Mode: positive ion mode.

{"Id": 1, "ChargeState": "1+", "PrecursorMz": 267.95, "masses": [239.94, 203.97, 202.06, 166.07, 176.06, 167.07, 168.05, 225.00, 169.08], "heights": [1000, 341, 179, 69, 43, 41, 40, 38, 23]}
Reads as inorganic or metal-containing ion. This scan alone may not settle the call. Eluted at 2.1 min. Energy setting: 35.

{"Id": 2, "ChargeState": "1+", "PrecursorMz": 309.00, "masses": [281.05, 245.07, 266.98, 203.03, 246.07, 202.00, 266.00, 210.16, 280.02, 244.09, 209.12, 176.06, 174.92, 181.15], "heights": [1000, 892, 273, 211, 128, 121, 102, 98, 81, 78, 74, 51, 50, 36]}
Reads as siloxane background ion. This scan alone may not settle the call. Eluted at 2.1 min. Energy setting: 35.

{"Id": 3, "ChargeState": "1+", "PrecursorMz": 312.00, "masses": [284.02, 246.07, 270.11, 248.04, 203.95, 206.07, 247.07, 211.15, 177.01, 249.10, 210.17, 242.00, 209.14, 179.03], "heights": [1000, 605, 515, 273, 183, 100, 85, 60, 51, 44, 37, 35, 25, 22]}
Reads as inorganic or metal-containing ion. This scan alone may not settle the call. Eluted at 2.2 min. Energy setting: 35.

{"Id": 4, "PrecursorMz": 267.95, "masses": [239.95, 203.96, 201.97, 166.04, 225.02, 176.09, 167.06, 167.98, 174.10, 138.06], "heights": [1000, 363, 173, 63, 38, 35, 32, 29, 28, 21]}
Reads as inorganic or metal-containing ion. This scan alone may not settle the call. Eluted at 2.2 min. Energy setting: 35.

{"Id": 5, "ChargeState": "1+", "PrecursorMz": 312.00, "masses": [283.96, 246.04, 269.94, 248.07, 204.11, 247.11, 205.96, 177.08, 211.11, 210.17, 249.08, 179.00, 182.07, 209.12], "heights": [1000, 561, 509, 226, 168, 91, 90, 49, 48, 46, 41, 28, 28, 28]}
Reads as inorganic or metal-containing ion. This scan alone may not settle the call. Eluted at 2.2 min. Energy setting: 35.

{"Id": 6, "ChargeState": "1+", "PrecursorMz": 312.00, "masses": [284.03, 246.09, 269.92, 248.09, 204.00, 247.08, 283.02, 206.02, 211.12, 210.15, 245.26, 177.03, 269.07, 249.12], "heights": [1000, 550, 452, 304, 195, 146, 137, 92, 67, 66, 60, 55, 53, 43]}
Reads as inorganic or metal-containing ion. This scan alone may not settle the call. Eluted at 2.2 min. Energy setting: 35.

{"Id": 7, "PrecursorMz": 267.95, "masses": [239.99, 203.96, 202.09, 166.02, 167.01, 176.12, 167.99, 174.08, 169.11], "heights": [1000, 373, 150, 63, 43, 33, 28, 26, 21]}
Reads as inorganic or metal-containing ion. This scan alone may not settle the call. Eluted at 2.2 min. Energy setting: 35.

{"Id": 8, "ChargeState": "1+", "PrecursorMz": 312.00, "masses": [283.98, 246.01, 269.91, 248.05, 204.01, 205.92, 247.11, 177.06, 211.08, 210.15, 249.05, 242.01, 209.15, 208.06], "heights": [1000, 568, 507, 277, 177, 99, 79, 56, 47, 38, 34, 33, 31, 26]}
Reads as inorganic or metal-containing ion. This scan alone may not settle the call. Eluted at 2.2 min. Energy setting: 35.

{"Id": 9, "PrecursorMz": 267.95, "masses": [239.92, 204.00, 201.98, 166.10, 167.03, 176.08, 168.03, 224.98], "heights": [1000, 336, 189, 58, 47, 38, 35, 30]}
Reads as inorganic or metal-containing ion. This scan alone may not settle the call. Eluted at 2.2 min. Energy setting: 35.

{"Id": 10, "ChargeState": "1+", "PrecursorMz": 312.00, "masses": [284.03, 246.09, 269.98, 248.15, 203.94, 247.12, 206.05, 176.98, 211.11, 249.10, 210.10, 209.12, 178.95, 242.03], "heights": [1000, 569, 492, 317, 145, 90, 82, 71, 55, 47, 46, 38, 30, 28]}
Reads as inorganic or metal-containing ion. This scan alone may not settle the call. Eluted at 2.3 min. Energy setting: 35.

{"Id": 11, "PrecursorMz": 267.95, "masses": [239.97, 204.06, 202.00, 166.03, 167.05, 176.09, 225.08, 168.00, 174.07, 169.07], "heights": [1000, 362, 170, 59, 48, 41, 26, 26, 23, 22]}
Reads as inorganic or metal-containing ion. This scan alone may not settle the call. Eluted at 2.3 min. Energy setting: 35.

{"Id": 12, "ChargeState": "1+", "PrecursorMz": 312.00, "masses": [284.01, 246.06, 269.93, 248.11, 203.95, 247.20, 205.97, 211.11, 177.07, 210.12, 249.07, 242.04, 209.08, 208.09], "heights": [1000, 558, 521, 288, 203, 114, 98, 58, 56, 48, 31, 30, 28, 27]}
Reads as inorganic or metal-containing ion. This scan alone may not settle the call. Eluted at 2.3 min. Energy setting: 35.

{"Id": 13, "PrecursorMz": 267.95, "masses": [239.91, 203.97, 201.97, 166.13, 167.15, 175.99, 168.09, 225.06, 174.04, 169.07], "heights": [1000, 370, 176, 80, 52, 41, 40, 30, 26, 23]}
Reads as inorganic or metal-containing ion. This scan alone may not settle the call. Eluted at 2.3 min. Energy setting: 35.

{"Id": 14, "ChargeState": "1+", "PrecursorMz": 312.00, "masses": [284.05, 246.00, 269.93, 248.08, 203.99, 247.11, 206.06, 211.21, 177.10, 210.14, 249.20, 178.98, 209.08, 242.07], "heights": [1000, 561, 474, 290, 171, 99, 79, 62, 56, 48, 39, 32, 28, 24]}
Reads as inorganic or metal-containing ion. This scan alone may not settle the call. Eluted at 2.3 min. Energy setting: 35.

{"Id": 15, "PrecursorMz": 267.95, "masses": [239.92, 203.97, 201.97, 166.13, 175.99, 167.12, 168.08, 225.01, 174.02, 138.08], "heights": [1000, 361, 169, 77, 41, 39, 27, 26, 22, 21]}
Reads as inorganic or metal-containing ion. This scan alone may not settle the call. Eluted at 2.3 min. Energy setting: 35.

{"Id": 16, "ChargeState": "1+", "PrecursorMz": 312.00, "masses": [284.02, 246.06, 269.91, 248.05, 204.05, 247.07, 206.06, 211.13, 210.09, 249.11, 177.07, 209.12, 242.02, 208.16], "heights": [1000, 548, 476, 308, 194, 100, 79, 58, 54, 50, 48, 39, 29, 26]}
Reads as inorganic or metal-containing ion. This scan alone may not settle the call. Eluted at 2.4 min. Energy setting: 35.

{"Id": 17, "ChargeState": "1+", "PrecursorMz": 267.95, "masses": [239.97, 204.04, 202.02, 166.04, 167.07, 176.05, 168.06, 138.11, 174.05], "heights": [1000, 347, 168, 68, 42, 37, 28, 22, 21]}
Reads as inorganic or metal-containing ion. This scan alone may not settle the call. Eluted at 2.4 min. Energy setting: 35.

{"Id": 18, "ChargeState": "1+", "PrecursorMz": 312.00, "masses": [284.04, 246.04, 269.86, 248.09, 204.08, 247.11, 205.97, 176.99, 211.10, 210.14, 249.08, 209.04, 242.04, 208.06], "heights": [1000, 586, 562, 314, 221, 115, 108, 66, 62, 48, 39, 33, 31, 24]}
Reads as inorganic or metal-containing ion. This scan alone may not settle the call. Eluted at 2.4 min. Energy setting: 35.

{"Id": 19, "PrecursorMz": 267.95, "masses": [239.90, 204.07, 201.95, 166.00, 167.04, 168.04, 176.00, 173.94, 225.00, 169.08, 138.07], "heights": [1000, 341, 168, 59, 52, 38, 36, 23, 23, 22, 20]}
Reads as inorganic or metal-containing ion. Eluted at 2.4 min. Energy setting: 35.

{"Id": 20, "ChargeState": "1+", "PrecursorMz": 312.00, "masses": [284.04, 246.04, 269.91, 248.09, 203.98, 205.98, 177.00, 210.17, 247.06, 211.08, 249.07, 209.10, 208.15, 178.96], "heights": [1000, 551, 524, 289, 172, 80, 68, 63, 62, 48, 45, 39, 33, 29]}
Reads as inorganic or metal-containing ion. This scan alone may not settle the call. Eluted at 2.4 min. Energy setting: 35.

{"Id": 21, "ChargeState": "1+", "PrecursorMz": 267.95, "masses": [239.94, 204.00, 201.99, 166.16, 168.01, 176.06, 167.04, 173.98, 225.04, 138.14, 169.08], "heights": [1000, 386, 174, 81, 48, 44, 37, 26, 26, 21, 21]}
Reads as inorganic or metal-containing ion. This scan alone may not settle the call. Eluted at 2.4 min. Energy setting: 35.

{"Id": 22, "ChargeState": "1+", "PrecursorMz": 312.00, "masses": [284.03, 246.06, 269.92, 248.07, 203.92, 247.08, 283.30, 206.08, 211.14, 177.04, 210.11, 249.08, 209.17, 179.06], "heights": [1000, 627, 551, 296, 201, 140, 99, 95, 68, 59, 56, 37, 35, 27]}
Reads as inorganic or metal-containing ion. This scan alone may not settle the call. Eluted at 2.4 min. Energy setting: 35.

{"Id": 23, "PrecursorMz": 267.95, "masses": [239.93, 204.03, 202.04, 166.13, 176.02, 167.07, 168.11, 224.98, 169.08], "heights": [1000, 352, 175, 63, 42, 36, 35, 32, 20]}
Reads as inorganic or metal-containing ion. This scan alone may not settle the call. Eluted at 2.4 min. Energy setting: 35.

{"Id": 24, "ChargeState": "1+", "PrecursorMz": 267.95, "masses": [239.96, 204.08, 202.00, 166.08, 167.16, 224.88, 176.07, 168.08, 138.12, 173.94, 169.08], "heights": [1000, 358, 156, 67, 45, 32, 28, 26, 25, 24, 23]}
Reads as inorganic or metal-containing ion. This scan alone may not settle the call. Eluted at 2.5 min. Energy setting: 35.

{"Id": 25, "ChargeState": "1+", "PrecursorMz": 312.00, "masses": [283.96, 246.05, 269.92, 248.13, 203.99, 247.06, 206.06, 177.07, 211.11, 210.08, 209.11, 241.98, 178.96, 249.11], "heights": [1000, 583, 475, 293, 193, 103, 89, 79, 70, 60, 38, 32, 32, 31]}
Reads as inorganic or metal-containing ion. This scan alone may not settle the call. Eluted at 2.5 min. Energy setting: 35.

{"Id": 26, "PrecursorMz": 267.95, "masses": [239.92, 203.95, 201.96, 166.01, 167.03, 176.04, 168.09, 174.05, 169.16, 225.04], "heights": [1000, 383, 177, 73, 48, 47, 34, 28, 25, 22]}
Reads as inorganic or metal-containing ion. This scan alone may not settle the call. Eluted at 2.5 min. Energy setting: 35.

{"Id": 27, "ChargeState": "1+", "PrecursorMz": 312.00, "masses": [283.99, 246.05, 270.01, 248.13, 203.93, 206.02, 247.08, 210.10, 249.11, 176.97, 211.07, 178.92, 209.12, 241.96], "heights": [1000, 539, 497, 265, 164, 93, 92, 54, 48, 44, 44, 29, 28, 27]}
Reads as inorganic or metal-containing ion. This scan alone may not settle the call. Eluted at 2.5 min. Energy setting: 35.

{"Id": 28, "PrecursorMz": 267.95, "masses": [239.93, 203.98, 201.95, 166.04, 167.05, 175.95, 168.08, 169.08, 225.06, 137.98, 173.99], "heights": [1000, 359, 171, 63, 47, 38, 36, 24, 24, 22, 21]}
Reads as inorganic or metal-containing ion. Eluted at 2.5 min. Energy setting: 35.

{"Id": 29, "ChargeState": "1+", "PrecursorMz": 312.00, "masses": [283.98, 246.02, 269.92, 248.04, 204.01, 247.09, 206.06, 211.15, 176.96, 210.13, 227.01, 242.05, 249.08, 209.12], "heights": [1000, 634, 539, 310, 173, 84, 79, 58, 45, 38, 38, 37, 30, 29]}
Reads as inorganic or metal-containing ion. This scan alone may not settle the call. Eluted at 2.6 min. Energy setting: 35.

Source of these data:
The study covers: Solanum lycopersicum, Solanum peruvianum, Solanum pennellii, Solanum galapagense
Instrument: LTQ-FT (Thermo Fisher Scientific)
This injection: organism: Solanum lycopersicum; cultivar: Furikoma; tissue: fruit
Project: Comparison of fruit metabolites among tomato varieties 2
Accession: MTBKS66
